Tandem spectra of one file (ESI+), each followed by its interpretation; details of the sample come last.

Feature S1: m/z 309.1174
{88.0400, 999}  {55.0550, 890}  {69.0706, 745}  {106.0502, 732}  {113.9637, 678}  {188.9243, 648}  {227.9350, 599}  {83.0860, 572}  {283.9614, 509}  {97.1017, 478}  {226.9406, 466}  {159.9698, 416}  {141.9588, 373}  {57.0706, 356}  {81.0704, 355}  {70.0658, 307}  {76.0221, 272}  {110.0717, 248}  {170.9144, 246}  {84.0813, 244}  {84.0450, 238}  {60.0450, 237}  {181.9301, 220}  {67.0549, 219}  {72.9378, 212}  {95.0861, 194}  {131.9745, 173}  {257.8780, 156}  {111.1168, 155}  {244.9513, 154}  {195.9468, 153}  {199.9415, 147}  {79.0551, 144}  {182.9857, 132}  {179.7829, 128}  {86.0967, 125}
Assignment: Fragments with one fitting formula: 111.1168 C8H15+, 106.0502 C3H8NO3+, 97.1017 C7H13+, 95.0861 C7H11+, 88.0400 C3H6NO2+, 86.0967 C5H12N+, 84.0813 C5H10N+, 84.0450 C4H6NO+, 83.0860 C6H11+, 81.0704 C6H9+, 79.0551 C6H7+, 70.0658 C4H8N+, 69.0706 C5H9+, 67.0549 C5H7+, 60.0450 C2H6NO+, 57.0706 C4H9+, 55.0550 C4H7+. Commonly read as 84.0813 (lysine or pipecolate immonium), 84.0450 (glutamate or glutamine fragment), 70.0658 (proline immonium), though other structures fit. Formula: undetermined. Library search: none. It comes off at 357 s.

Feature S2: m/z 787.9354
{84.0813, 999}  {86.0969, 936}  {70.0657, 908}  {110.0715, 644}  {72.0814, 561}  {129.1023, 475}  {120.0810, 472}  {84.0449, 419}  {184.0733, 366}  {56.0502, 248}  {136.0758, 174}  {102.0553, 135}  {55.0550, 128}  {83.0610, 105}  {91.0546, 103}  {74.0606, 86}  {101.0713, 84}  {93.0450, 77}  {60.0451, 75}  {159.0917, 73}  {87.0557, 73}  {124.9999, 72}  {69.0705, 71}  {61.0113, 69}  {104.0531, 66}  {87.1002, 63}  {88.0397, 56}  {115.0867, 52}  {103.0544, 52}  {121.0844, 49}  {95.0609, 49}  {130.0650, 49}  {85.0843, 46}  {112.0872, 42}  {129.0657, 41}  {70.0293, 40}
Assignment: Fragments with one fitting formula: 159.0917 C10H11N2+, 120.0810 C8H10N+, 115.0867 C5H11N2O+, 103.0544 C8H7+, 102.0553 C4H8NO2+, 101.0713 C4H9N2O+, 93.0450 C5H5N2+, 91.0546 C7H7+, 88.0397 C3H6NO2+, 87.0557 C3H7N2O+, 86.0969 C5H12N+, 84.0813 C5H10N+, 84.0449 C4H6NO+, 83.0610 C4H7N2+, 74.0606 C3H8NO+, 72.0814 C4H10N+, 70.0657 C4H8N+, 69.0705 C5H9+, 60.0451 C2H6NO+, 56.0502 C3H6N+, 55.0550 C4H7+. Commonly read as 120.0810 (phenylalanine immonium), 84.0813 (lysine or pipecolate immonium), 84.0449 (glutamate or glutamine fragment), though other structures fit. Formula: undetermined. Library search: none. It comes off at 357 s.

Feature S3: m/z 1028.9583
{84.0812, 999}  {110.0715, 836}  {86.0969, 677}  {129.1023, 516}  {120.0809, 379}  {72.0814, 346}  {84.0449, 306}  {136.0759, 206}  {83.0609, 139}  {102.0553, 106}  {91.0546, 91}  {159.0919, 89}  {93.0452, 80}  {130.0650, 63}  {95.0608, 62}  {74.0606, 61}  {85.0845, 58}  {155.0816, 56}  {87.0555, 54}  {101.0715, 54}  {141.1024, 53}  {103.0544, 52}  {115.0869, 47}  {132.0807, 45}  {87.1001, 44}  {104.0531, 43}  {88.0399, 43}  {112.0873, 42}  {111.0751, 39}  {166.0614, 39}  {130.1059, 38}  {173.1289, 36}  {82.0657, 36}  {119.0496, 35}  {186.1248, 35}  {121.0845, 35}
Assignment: Fragments with one fitting formula: 159.0919 C10H11N2+, 130.0650 C9H8N+, 120.0809 C8H10N+, 103.0544 C8H7+, 102.0553 C4H8NO2+, 101.0715 C4H9N2O+, 95.0608 C5H7N2+, 93.0452 C5H5N2+, 91.0546 C7H7+, 87.0555 C3H7N2O+, 86.0969 C5H12N+, 84.0812 C5H10N+, 84.0449 C4H6NO+, 83.0609 C4H7N2+, 74.0606 C3H8NO+, 72.0814 C4H10N+. Commonly read as 120.0809 (phenylalanine immonium), 86.0969 (leucine or isoleucine immonium), 84.0812 (lysine or pipecolate immonium), though other structures fit. Formula: undetermined. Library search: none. It comes off at 357 s.

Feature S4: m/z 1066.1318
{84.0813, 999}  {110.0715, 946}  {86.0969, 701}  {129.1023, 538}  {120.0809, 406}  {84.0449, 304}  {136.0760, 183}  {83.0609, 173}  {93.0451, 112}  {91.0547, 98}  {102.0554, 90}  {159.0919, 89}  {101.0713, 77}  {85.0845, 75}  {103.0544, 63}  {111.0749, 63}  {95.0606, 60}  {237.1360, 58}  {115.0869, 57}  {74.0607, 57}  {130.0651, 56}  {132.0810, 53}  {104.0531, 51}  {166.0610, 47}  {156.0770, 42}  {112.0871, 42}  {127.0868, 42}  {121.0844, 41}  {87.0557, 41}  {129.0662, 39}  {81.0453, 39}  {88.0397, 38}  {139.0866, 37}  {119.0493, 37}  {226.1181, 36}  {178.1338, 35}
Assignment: Fragments with one fitting formula: 159.0919 C10H11N2+, 132.0810 C9H10N+, 130.0651 C9H8N+, 120.0809 C8H10N+, 115.0869 C5H11N2O+, 103.0544 C8H7+, 102.0554 C4H8NO2+, 101.0713 C4H9N2O+, 95.0606 C5H7N2+, 93.0451 C5H5N2+, 91.0547 C7H7+, 86.0969 C5H12N+, 84.0813 C5H10N+, 84.0449 C4H6NO+, 83.0609 C4H7N2+, 74.0607 C3H8NO+. Commonly read as 120.0809 (phenylalanine immonium), 86.0969 (leucine or isoleucine immonium), 84.0813 (lysine or pipecolate immonium), though other structures fit. Formula: undetermined. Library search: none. It comes off at 359 s.

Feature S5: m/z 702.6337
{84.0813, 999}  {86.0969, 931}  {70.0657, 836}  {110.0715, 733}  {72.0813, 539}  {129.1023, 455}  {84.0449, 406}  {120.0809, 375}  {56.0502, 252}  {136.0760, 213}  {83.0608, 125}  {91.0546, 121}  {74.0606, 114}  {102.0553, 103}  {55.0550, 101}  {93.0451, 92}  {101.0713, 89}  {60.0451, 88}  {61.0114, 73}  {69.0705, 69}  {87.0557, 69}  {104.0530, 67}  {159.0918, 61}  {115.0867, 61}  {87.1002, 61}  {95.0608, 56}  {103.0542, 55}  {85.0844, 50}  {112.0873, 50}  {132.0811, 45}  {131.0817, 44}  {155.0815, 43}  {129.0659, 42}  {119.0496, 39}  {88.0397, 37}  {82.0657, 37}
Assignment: Fragments with one fitting formula: 159.0918 C10H11N2+, 120.0809 C8H10N+, 115.0867 C5H11N2O+, 103.0542 C8H7+, 102.0553 C4H8NO2+, 101.0713 C4H9N2O+, 95.0608 C5H7N2+, 93.0451 C5H5N2+, 91.0546 C7H7+, 87.0557 C3H7N2O+, 86.0969 C5H12N+, 84.0813 C5H10N+, 84.0449 C4H6NO+, 83.0608 C4H7N2+, 74.0606 C3H8NO+, 72.0813 C4H10N+, 70.0657 C4H8N+, 69.0705 C5H9+, 60.0451 C2H6NO+, 56.0502 C3H6N+, 55.0550 C4H7+. Commonly read as 120.0809 (phenylalanine immonium), 86.0969 (leucine or isoleucine immonium), 84.0813 (lysine or pipecolate immonium), though other structures fit. Formula candidates: C40H84N3O6+ (score 0.12, explains 97%). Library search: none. It comes off at 360 s.

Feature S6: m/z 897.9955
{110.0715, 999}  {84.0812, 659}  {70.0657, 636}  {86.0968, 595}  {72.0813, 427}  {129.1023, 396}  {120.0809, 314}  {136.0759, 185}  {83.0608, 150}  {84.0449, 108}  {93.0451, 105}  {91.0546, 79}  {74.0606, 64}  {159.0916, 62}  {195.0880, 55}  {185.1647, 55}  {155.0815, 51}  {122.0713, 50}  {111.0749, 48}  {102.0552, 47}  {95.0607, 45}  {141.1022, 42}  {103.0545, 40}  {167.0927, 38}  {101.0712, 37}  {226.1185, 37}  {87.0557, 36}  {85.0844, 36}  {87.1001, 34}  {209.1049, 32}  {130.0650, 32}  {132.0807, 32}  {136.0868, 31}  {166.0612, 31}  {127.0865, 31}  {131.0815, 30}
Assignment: Fragments with one fitting formula: 159.0916 C10H11N2+, 122.0713 C6H8N3+, 120.0809 C8H10N+, 93.0451 C5H5N2+, 91.0546 C7H7+, 86.0968 C5H12N+, 84.0812 C5H10N+, 84.0449 C4H6NO+, 83.0608 C4H7N2+, 74.0606 C3H8NO+, 72.0813 C4H10N+, 70.0657 C4H8N+. Commonly read as 120.0809 (phenylalanine immonium), 86.0968 (leucine or isoleucine immonium), 84.0812 (lysine or pipecolate immonium), though other structures fit. Formula: undetermined. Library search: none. It comes off at 360 s.

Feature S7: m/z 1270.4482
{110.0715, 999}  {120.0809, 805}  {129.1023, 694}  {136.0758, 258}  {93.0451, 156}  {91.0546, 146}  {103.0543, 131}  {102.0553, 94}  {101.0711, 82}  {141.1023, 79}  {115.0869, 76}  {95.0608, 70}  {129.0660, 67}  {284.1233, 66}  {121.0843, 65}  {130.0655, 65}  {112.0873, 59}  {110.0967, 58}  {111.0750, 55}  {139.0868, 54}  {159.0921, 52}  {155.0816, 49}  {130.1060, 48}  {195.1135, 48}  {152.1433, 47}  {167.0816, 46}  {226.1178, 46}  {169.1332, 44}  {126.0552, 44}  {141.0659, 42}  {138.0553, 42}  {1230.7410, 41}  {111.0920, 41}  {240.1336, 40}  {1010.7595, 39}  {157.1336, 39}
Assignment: Fragments with one fitting formula: 159.0921 C10H11N2+, 130.0655 C9H8N+, 129.0660 C5H9N2O2+, 120.0809 C8H10N+, 115.0869 C5H11N2O+, 110.0967 C7H12N+, 103.0543 C8H7+, 102.0553 C4H8NO2+, 101.0711 C4H9N2O+, 95.0608 C5H7N2+, 93.0451 C5H5N2+, 91.0546 C7H7+. Commonly read as 120.0809 (phenylalanine immonium), though other structures fit. Formula: undetermined. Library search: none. It comes off at 360 s.

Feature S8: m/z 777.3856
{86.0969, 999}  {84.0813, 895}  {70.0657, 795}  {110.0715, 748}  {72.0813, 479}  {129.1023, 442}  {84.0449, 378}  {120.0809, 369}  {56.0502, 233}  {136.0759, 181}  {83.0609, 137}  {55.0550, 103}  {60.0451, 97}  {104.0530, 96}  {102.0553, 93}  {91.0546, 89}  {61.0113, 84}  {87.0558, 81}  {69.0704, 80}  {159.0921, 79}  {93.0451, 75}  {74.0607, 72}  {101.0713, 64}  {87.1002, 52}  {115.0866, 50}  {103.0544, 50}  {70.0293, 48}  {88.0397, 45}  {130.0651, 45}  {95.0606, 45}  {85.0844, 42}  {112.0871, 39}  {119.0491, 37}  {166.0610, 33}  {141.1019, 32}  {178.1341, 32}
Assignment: Fragments with one fitting formula: 159.0921 C10H11N2+, 120.0809 C8H10N+, 115.0866 C5H11N2O+, 102.0553 C4H8NO2+, 101.0713 C4H9N2O+, 93.0451 C5H5N2+, 91.0546 C7H7+, 87.0558 C3H7N2O+, 86.0969 C5H12N+, 84.0813 C5H10N+, 84.0449 C4H6NO+, 83.0609 C4H7N2+, 74.0607 C3H8NO+, 72.0813 C4H10N+, 70.0657 C4H8N+, 69.0704 C5H9+, 60.0451 C2H6NO+, 56.0502 C3H6N+, 55.0550 C4H7+. Commonly read as 120.0809 (phenylalanine immonium), 86.0969 (leucine or isoleucine immonium), 84.0813 (lysine or pipecolate immonium), though other structures fit. Formula: undetermined. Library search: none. It comes off at 361 s.

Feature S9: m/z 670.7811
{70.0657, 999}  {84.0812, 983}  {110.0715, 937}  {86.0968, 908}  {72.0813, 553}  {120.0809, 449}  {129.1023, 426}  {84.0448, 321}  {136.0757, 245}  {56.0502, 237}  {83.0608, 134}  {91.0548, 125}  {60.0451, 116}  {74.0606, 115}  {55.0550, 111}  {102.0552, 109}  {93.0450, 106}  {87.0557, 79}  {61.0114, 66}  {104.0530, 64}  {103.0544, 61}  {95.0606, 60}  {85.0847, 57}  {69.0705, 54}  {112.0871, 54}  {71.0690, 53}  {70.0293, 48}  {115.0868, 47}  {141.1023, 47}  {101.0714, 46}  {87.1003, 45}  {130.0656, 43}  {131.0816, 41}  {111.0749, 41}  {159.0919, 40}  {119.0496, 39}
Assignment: Fragments with one fitting formula: 120.0809 C8H10N+, 103.0544 C8H7+, 102.0552 C4H8NO2+, 95.0606 C5H7N2+, 93.0450 C5H5N2+, 91.0548 C7H7+, 87.0557 C3H7N2O+, 86.0968 C5H12N+, 84.0812 C5H10N+, 84.0448 C4H6NO+, 83.0608 C4H7N2+, 74.0606 C3H8NO+, 72.0813 C4H10N+, 70.0657 C4H8N+, 69.0705 C5H9+, 60.0451 C2H6NO+, 56.0502 C3H6N+, 55.0550 C4H7+. Commonly read as 120.0809 (phenylalanine immonium), 86.0968 (leucine or isoleucine immonium), 84.0812 (lysine or pipecolate immonium), though other structures fit. Formula: undetermined. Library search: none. It comes off at 361 s.

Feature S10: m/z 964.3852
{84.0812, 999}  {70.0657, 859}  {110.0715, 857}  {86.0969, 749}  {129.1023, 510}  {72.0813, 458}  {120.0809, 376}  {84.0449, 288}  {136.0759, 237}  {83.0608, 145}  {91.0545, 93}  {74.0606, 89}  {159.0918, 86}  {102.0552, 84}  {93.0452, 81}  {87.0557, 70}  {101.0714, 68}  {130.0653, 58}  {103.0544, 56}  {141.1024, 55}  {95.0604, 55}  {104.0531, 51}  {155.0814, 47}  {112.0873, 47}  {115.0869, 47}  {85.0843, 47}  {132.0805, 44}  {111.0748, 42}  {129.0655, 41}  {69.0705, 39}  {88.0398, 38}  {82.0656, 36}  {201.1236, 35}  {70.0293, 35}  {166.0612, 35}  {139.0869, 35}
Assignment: Fragments with one fitting formula: 159.0918 C10H11N2+, 130.0653 C9H8N+, 120.0809 C8H10N+, 103.0544 C8H7+, 102.0552 C4H8NO2+, 101.0714 C4H9N2O+, 95.0604 C5H7N2+, 93.0452 C5H5N2+, 91.0545 C7H7+, 87.0557 C3H7N2O+, 86.0969 C5H12N+, 84.0812 C5H10N+, 84.0449 C4H6NO+, 83.0608 C4H7N2+, 74.0606 C3H8NO+, 72.0813 C4H10N+, 70.0657 C4H8N+. Commonly read as 120.0809 (phenylalanine immonium), 86.0969 (leucine or isoleucine immonium), 84.0812 (lysine or pipecolate immonium), though other structures fit. Formula: undetermined. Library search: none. It comes off at 361 s.

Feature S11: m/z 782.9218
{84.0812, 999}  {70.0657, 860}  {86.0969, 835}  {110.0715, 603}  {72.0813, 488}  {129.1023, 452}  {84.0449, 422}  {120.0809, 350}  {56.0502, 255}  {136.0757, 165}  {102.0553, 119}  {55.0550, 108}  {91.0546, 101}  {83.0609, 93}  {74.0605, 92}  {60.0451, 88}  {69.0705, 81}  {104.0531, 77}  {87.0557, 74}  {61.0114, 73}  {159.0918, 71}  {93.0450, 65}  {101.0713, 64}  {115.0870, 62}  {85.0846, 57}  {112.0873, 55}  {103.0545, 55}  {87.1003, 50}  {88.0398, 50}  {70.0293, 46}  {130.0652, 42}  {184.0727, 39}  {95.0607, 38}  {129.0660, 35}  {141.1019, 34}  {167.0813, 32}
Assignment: Fragments with one fitting formula: 159.0918 C10H11N2+, 120.0809 C8H10N+, 115.0870 C5H11N2O+, 103.0545 C8H7+, 102.0553 C4H8NO2+, 101.0713 C4H9N2O+, 93.0450 C5H5N2+, 91.0546 C7H7+, 87.0557 C3H7N2O+, 86.0969 C5H12N+, 84.0812 C5H10N+, 84.0449 C4H6NO+, 83.0609 C4H7N2+, 74.0605 C3H8NO+, 72.0813 C4H10N+, 70.0657 C4H8N+, 69.0705 C5H9+, 60.0451 C2H6NO+, 56.0502 C3H6N+, 55.0550 C4H7+. Commonly read as 120.0809 (phenylalanine immonium), 84.0812 (lysine or pipecolate immonium), 84.0449 (glutamate or glutamine fragment), though other structures fit. Formula: undetermined. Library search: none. It comes off at 363 s.

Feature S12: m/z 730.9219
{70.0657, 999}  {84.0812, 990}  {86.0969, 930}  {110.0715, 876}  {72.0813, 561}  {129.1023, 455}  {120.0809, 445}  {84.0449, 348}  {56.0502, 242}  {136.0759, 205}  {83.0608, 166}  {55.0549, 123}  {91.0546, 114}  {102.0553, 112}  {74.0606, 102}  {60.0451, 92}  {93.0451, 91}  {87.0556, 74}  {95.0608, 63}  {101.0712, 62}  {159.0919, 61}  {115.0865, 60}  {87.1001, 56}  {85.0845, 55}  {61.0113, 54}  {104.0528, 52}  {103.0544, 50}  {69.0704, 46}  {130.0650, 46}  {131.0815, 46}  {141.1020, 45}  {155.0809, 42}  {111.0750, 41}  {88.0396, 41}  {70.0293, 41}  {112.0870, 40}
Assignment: Fragments with one fitting formula: 159.0919 C10H11N2+, 120.0809 C8H10N+, 115.0865 C5H11N2O+, 103.0544 C8H7+, 102.0553 C4H8NO2+, 101.0712 C4H9N2O+, 95.0608 C5H7N2+, 93.0451 C5H5N2+, 91.0546 C7H7+, 87.0556 C3H7N2O+, 86.0969 C5H12N+, 84.0812 C5H10N+, 84.0449 C4H6NO+, 83.0608 C4H7N2+, 74.0606 C3H8NO+, 72.0813 C4H10N+, 70.0657 C4H8N+, 60.0451 C2H6NO+, 56.0502 C3H6N+, 55.0549 C4H7+. Commonly read as 120.0809 (phenylalanine immonium), 86.0969 (leucine or isoleucine immonium), 84.0812 (lysine or pipecolate immonium), though other structures fit. Formula: undetermined. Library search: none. It comes off at 364 s.

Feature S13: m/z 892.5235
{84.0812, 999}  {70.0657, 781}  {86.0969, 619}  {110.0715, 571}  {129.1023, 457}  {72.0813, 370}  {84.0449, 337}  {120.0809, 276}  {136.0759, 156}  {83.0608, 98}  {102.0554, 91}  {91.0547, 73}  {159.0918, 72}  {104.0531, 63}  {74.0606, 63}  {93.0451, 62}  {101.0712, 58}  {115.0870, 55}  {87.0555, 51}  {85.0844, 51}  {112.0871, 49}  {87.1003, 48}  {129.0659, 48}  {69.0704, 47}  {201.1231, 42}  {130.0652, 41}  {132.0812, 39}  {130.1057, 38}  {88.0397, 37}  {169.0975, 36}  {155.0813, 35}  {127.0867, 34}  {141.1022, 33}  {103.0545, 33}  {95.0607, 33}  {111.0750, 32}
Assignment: Fragments with one fitting formula: 159.0918 C10H11N2+, 120.0809 C8H10N+, 115.0870 C5H11N2O+, 102.0554 C4H8NO2+, 101.0712 C4H9N2O+, 93.0451 C5H5N2+, 91.0547 C7H7+, 87.0555 C3H7N2O+, 86.0969 C5H12N+, 84.0812 C5H10N+, 84.0449 C4H6NO+, 83.0608 C4H7N2+, 74.0606 C3H8NO+, 72.0813 C4H10N+, 70.0657 C4H8N+. Commonly read as 120.0809 (phenylalanine immonium), 86.0969 (leucine or isoleucine immonium), 84.0812 (lysine or pipecolate immonium), though other structures fit. Formula: undetermined. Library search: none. It comes off at 364 s.

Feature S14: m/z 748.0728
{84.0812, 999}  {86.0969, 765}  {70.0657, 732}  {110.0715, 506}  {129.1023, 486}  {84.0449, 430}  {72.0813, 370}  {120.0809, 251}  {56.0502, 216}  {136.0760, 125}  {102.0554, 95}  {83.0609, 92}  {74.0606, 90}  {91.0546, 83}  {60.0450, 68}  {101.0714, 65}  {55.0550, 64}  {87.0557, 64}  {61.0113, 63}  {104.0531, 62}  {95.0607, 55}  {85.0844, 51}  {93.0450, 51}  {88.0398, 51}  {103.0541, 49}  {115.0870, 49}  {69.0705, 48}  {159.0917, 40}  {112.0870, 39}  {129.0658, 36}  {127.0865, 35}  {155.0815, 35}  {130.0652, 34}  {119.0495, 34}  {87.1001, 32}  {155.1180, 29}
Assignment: Fragments with one fitting formula: 120.0809 C8H10N+, 102.0554 C4H8NO2+, 101.0714 C4H9N2O+, 95.0607 C5H7N2+, 93.0450 C5H5N2+, 91.0546 C7H7+, 88.0398 C3H6NO2+, 87.0557 C3H7N2O+, 86.0969 C5H12N+, 84.0812 C5H10N+, 84.0449 C4H6NO+, 83.0609 C4H7N2+, 74.0606 C3H8NO+, 72.0813 C4H10N+, 70.0657 C4H8N+, 60.0450 C2H6NO+, 56.0502 C3H6N+, 55.0550 C4H7+. Commonly read as 120.0809 (phenylalanine immonium), 86.0969 (leucine or isoleucine immonium), 84.0812 (lysine or pipecolate immonium), though other structures fit. Formula: undetermined. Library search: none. It comes off at 365 s.

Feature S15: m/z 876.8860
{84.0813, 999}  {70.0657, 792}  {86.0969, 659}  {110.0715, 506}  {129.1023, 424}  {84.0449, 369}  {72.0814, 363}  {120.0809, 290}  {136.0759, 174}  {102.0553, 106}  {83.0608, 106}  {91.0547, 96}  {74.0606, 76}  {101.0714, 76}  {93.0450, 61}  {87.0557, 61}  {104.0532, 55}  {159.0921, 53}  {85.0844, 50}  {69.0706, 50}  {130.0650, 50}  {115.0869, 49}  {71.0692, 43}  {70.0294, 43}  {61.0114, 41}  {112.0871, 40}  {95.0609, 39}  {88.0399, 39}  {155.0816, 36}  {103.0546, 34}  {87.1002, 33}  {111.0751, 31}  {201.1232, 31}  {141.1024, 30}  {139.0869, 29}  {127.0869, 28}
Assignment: Fragments with one fitting formula: 159.0921 C10H11N2+, 120.0809 C8H10N+, 102.0553 C4H8NO2+, 101.0714 C4H9N2O+, 93.0450 C5H5N2+, 91.0547 C7H7+, 87.0557 C3H7N2O+, 86.0969 C5H12N+, 84.0813 C5H10N+, 84.0449 C4H6NO+, 83.0608 C4H7N2+, 74.0606 C3H8NO+, 72.0814 C4H10N+, 70.0657 C4H8N+. Commonly read as 120.0809 (phenylalanine immonium), 86.0969 (leucine or isoleucine immonium), 84.0813 (lysine or pipecolate immonium), though other structures fit. Formula: undetermined. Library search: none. It comes off at 365 s.

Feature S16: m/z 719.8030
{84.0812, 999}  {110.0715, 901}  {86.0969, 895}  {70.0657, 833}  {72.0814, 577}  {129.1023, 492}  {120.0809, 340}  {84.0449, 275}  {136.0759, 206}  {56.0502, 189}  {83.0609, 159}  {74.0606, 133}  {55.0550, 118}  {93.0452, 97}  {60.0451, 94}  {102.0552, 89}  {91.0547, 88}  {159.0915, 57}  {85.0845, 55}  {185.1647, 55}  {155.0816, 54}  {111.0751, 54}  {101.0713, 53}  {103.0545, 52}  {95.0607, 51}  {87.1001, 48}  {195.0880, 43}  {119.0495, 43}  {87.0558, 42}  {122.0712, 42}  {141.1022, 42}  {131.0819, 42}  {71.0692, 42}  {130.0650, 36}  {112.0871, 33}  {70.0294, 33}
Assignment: Fragments with one fitting formula: 159.0915 C10H11N2+, 120.0809 C8H10N+, 103.0545 C8H7+, 102.0552 C4H8NO2+, 101.0713 C4H9N2O+, 95.0607 C5H7N2+, 93.0452 C5H5N2+, 91.0547 C7H7+, 86.0969 C5H12N+, 84.0812 C5H10N+, 84.0449 C4H6NO+, 83.0609 C4H7N2+, 74.0606 C3H8NO+, 72.0814 C4H10N+, 70.0657 C4H8N+, 60.0451 C2H6NO+, 56.0502 C3H6N+, 55.0550 C4H7+. Commonly read as 120.0809 (phenylalanine immonium), 86.0969 (leucine or isoleucine immonium), 84.0812 (lysine or pipecolate immonium), though other structures fit. Formula: undetermined. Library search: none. It comes off at 365 s.

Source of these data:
Species: Golden Syrian hamster
MS platform: Q Exactive Plus
Health: infected with Leishmania donovani
Method: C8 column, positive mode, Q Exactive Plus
Material: spleen
Treatment: antibiotics
Title: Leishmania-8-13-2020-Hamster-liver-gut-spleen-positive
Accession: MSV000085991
